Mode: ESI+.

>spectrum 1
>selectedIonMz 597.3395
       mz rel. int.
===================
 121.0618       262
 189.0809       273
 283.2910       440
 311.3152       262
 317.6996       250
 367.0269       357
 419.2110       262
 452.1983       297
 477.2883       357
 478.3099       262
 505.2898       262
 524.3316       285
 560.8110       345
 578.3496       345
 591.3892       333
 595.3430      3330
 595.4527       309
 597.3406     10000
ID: The ion is C30H54KO9+. Another ion of the same compound would help confirm this. tR 12.6 min.

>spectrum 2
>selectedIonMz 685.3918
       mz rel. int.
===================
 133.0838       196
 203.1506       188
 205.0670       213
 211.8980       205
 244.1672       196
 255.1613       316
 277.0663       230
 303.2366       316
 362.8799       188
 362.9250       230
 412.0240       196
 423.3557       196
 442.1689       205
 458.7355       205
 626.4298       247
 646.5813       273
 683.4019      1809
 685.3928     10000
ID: Tentative composition C34H62KO11+. Another ion of the same compound would help confirm this. tR 12.4 min.

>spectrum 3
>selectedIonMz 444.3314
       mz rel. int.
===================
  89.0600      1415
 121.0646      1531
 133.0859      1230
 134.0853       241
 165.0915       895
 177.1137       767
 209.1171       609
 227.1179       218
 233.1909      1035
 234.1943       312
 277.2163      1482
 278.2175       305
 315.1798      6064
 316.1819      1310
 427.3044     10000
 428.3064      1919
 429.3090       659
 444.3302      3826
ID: Mass differences fit NH3 to 427.3044. Fragment formulas: 427.3044 C24H43O6+, 315.1798 C16H27O6+, 165.0915 C10H13O2+, 121.0646 C8H9O+. Likely CC(C)(C)CC(C)(C)c1ccc(OCCOCCOCCOCCOCCO)cc1 (C24H42O6, [M+NH4]+). Likely class: Benzene and substituted derivatives. Confidence 0.74. tR 12.6 min.
Candidates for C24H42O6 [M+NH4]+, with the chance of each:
CC(C)(C)CC(C)(C)c1ccc(OCCOCCOCCOCCOCCO)cc1 (74%)
CCCCCC(C)(C)c1ccc(OCCOCCOCCOCCOCCO)cc1 (5%)
none of these (21%)

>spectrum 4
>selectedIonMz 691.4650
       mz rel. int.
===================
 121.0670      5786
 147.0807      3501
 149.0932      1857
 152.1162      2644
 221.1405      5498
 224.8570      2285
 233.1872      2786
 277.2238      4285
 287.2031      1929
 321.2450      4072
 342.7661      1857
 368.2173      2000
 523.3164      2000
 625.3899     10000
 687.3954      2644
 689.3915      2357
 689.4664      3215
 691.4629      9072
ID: Tentative composition C36H67O12+. This scan alone may not settle the call. Much of the strong signal is not assigned to this ion. tR 12.4 min.

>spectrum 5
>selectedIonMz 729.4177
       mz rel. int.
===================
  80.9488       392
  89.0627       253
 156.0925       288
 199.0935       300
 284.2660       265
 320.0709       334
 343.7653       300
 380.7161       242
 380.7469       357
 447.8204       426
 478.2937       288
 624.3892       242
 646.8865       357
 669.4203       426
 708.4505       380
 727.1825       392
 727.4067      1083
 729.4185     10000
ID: Tentative composition C36H66KO12+. Another ion of the same compound would help confirm this. tR 12.3 min.

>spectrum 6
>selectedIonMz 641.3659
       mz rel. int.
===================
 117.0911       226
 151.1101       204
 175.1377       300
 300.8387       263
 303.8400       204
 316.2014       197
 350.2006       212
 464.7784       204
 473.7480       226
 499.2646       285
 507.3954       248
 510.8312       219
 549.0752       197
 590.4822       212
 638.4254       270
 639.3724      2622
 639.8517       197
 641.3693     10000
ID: The ion is C32H58KO10+. Another ion of the same compound would help confirm this. tR 12.4 min.

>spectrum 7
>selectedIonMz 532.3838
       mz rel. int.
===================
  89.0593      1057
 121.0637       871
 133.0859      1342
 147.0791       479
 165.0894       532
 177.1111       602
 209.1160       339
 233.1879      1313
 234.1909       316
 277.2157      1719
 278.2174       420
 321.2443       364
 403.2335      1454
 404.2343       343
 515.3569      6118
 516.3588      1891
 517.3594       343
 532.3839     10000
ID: Mass differences fit NH3 to 515.3569. Likely CC(C)(C)CC(C)(C)c1ccc(OCCOCCOCCOCCOCCOCCOCCO)cc1 (C28H50O8, [M+NH4]+). Likely class: Benzene and substituted derivatives. Confidence 0.76. tR 12.6 min.
Candidates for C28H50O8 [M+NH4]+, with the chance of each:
CC(C)(C)CC(C)(C)c1ccc(OCCOCCOCCOCCOCCOCCOCCO)cc1 (76%)
CCCCCC(C)(C)c1ccc(OCCOCCOCCOCCOCCOCCOCCO)cc1 (4%)
none of these (20%)

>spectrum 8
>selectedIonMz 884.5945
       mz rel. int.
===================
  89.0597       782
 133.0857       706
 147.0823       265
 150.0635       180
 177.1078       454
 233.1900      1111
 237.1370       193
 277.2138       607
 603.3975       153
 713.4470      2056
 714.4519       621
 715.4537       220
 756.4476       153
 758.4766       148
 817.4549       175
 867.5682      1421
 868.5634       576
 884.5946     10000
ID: Mass differences fit NH3 to 867.5682. Small ions: 89.0597 C4H9O2+. Possible markers: 89.0597 (polyethylene glycol unit). Formula: undetermined. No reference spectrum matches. tR 12.3 min.

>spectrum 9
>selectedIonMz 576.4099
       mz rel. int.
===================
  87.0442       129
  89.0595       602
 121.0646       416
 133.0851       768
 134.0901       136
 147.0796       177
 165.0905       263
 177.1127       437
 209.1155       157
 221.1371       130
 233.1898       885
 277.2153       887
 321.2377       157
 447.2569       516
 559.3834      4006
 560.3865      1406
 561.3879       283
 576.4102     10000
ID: Mass differences fit NH3 to 559.3834. Fragments: 559.3834 C30H55O9+, 447.2569 C22H39O9+, 277.2153 C18H29O2+, 133.0851 C6H13O3+, 121.0646 C8H9O+, 89.0595 C4H9O2+. Likely Anapoe-X-114, CC(C)(C)CC(C)(C)c1ccc(OCCOCCOCCOCCOCCOCCOCCOCCO)cc1 (C30H54O9, [M+NH4]+). Confidence 0.75. tR 12.6 min.
Candidates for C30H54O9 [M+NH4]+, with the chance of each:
Anapoe-X-114, CC(C)(C)CC(C)(C)c1ccc(OCCOCCOCCOCCOCCOCCOCCOCCO)cc1 (75%)
CCCCCCCCc1ccc(OCCOCCOCCOCCOCCOCCOCCOCCO)cc1 (4%)
none of these (21%)

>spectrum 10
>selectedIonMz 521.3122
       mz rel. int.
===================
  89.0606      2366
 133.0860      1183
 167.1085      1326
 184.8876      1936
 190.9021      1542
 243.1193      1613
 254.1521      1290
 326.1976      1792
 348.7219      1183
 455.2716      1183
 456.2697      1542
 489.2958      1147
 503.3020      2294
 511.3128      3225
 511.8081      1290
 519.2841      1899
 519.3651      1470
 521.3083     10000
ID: Mass differences fit H2O to 503.3020. Tentative composition C27H46NaO8+. This spectrum alone may not be enough to confirm it. tR 12.5 min.

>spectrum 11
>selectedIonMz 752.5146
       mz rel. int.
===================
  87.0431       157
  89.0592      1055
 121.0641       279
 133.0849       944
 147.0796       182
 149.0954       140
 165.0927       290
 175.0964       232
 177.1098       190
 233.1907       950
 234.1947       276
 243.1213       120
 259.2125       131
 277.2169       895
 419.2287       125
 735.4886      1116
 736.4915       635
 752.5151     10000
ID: Mass differences fit NH3 to 735.4886. Tentatively CC(C)(C)CC(C)(C)c1ccc(OCCOCCOCCOCCOCCOCCOCCOCCOCCOCCOCCOCCO)cc1 or a related isomer (C38H70O13, [M+NH4]+). Confidence 0.52. tR 12.6 min.
Candidates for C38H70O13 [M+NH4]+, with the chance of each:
CC(C)(C)CC(C)(C)c1ccc(OCCOCCOCCOCCOCCOCCOCCOCCOCCOCCOCCOCCO)cc1 (46%)
CCCCCCCCc1ccc(OCCOCCOCCOCCOCCOCCOCCOCCOCCOCCOCCOCCO)cc1 (12%)
none of these (42%)

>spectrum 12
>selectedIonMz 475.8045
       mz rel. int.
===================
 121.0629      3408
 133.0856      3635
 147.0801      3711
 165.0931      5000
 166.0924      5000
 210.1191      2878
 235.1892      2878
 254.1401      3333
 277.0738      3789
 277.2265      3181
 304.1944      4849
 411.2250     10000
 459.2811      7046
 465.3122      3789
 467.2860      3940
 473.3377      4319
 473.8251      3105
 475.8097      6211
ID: Formula: undetermined. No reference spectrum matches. tR 12.5 min.

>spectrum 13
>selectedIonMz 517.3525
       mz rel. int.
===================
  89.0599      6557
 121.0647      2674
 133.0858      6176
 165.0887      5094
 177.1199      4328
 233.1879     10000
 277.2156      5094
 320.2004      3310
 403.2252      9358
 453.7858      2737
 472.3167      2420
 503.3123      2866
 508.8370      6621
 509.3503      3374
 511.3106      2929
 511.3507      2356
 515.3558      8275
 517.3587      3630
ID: Tentative composition C28H51O8+. What was isolated is the M+2 isotope of that ion. tR 12.3 min.

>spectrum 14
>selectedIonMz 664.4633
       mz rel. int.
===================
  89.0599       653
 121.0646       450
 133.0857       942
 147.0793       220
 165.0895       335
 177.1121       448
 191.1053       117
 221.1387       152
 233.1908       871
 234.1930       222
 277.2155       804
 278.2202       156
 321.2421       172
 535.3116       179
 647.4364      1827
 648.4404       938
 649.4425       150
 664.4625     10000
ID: Mass differences fit NH3 to 647.4364. Fragment formulas: 647.4364 C34H63O11+, 277.2155 C18H29O2+, 133.0857 C6H13O3+. Tentatively Oxtoxynol-10, CC(C)(C)CC(C)(C)c1ccc(OCCOCCOCCOCCOCCOCCOCCOCCOCCOCCO)cc1 (C34H62O11, [M+NH4]+). Likely class: Benzene and substituted derivatives. Confidence 0.60. tR 12.5 min.
Candidates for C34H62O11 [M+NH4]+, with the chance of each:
Oxtoxynol-10, CC(C)(C)CC(C)(C)c1ccc(OCCOCCOCCOCCOCCOCCOCCOCCOCCOCCO)cc1 (60%)
CCCCCCCCc1ccc(OCCOCCOCCOCCOCCOCCOCCOCCOCCOCCO)cc1 (10%)
CCCCCC(C)(C)c1ccc(OCCOCCOCCOCCOCCOCCOCCOCCOCCOCCO)cc1 (4%)
none of these (26%)

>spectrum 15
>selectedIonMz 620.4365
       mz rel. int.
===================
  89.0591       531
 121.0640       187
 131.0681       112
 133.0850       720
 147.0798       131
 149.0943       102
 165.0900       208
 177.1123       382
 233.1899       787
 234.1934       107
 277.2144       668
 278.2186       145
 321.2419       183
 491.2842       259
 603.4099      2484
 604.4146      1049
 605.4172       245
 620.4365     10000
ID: Mass differences fit NH3 to 603.4099. Tentatively Igepal CA, CC(C)(C)CC(C)(C)c1ccc(OCCOCCOCCOCCOCCOCCOCCOCCOCCO)cc1 (C32H58O10, [M+NH4]+). Likely class: Benzene and substituted derivatives. Confidence 0.60. tR 12.5 min.
Candidates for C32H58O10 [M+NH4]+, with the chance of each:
Igepal CA, CC(C)(C)CC(C)(C)c1ccc(OCCOCCOCCOCCOCCOCCOCCOCCOCCO)cc1 (60%)
CCCCCCCCc1ccc(OCCOCCOCCOCCOCCOCCOCCOCCOCCO)cc1 (13%)
none of these (27%)

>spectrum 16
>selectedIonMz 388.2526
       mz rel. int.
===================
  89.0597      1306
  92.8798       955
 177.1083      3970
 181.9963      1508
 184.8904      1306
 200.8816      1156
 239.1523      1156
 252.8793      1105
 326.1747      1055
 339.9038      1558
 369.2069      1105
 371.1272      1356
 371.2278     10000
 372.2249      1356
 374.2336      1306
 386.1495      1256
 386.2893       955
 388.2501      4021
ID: The ion is C16H38NO9+. This scan alone may not settle the call. tR 12.5 min.

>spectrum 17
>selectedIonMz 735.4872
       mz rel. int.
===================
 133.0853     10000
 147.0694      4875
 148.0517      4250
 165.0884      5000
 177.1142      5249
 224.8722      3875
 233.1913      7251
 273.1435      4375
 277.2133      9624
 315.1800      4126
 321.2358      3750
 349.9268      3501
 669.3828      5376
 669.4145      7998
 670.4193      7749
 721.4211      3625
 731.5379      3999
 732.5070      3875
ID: Main product ions: 669.4145 C36H61O11+, 315.1800 C16H27O6+, 277.2133 C18H29O2+, 133.0853 C6H13O3+. Tentative composition C38H71O13+. Much of the strong signal is not assigned to this ion. tR 12.6 min.

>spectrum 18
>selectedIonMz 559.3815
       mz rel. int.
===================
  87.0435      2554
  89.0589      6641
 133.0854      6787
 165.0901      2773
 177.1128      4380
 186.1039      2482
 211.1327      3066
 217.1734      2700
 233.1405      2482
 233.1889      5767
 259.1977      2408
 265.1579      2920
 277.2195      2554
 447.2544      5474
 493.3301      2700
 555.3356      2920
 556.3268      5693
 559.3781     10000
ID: Tentative composition C30H55O9+. This scan alone may not settle the call. tR 12.5 min.

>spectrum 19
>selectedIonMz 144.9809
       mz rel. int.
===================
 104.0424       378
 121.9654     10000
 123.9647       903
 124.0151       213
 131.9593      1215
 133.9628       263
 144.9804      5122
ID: Reads as inorganic or metal-containing ion. This scan alone may not settle the call. Confidence 0.77. tR 12.4 min.

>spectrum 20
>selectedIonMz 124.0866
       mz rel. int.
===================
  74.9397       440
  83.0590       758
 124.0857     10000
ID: The ion is C6H10N3+. This scan alone may not settle the call. Confidence 0.98. tR 12.4 min.

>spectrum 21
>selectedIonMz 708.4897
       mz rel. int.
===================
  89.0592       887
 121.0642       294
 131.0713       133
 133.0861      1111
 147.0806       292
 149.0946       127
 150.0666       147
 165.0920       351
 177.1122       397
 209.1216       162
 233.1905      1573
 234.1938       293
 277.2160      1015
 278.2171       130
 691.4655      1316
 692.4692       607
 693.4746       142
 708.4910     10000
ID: Mass differences fit NH3 to 691.4655. Tentatively Octoxynol-11, CC(C)(C)CC(C)(C)c1ccc(OCCOCCOCCOCCOCCOCCOCCOCCOCCOCCOCCO)cc1 (C36H66O12, [M+NH4]+). Confidence 0.51. tR 12.5 min.
Candidates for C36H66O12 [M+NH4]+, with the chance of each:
Octoxynol-11, CC(C)(C)CC(C)(C)c1ccc(OCCOCCOCCOCCOCCOCCOCCOCCOCCOCCOCCO)cc1 (51%)
CCCCCCCCc1ccc(OCCOCCOCCOCCOCCOCCOCCOCCOCCOCCOCCO)cc1 (11%)
none of these (38%)

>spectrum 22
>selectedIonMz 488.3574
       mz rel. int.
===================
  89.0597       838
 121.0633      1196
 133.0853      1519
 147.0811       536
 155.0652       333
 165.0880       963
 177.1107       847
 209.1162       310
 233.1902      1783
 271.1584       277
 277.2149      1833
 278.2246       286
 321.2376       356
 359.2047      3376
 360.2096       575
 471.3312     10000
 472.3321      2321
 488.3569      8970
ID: Mass differences fit NH3 to 471.3312. Likely CC(C)(C)CC(C)(C)c1ccc(OCCOCCOCCOCCOCCOCCO)cc1 (C26H46O7, [M+NH4]+). Likely class: Benzene and substituted derivatives. Confidence 0.77. tR 12.6 min.
Candidates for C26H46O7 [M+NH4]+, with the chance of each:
CC(C)(C)CC(C)(C)c1ccc(OCCOCCOCCOCCOCCOCCO)cc1 (77%)
none of these (23%)

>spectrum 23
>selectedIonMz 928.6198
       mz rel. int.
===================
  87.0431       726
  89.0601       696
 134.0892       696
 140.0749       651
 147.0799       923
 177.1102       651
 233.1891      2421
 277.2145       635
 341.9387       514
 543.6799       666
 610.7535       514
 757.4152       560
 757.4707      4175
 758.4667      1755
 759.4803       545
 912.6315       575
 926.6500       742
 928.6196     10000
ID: Small ions: 89.0601 C4H9O2+, 87.0431 C4H7O2+. Possible markers: 89.0601 (polyethylene glycol unit). Formula: undetermined. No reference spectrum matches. tR 12.3 min.

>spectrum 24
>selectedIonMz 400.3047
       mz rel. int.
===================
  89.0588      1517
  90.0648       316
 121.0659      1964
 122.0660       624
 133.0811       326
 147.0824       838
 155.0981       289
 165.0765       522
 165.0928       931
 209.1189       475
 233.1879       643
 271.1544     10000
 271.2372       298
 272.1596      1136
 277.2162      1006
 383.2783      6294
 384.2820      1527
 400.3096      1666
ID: Mass differences fit NH3 to 383.2783. Fragments: 383.2783 C22H39O5+, 271.1544 C14H23O5+, 165.0765 C6H13O5+, 121.0659 C8H9O+. Tentatively Triton X-45(n=4), CC(C)(C)CC(C)(C)c1ccc(OCCOCCOCCOCCO)cc1 (C22H38O5, [M+NH4]+). Likely class: Benzene and substituted derivatives. Confidence 0.66. tR 12.3 min.
Candidates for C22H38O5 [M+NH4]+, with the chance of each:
Triton X-45(n=4), CC(C)(C)CC(C)(C)c1ccc(OCCOCCOCCOCCO)cc1 (66%)
CCCCCC(C)(C)c1ccc(OCCOCCOCCOCCO)cc1 (3%)
none of these (31%)

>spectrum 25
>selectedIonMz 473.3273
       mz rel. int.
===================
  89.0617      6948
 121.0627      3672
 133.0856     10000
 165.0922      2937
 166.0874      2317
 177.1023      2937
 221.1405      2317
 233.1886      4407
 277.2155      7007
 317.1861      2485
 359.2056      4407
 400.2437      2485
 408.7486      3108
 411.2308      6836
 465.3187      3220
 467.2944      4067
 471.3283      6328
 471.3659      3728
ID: Tentative composition C29H45O5+. This scan alone may not settle the call. Much of the strong signal is not assigned to this ion. tR 12.3 min.

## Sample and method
Organism or sample type: Citrus sinensis
Instrument: maXis 4G
Material: leaf
Extract: ethanol (100%)
Title: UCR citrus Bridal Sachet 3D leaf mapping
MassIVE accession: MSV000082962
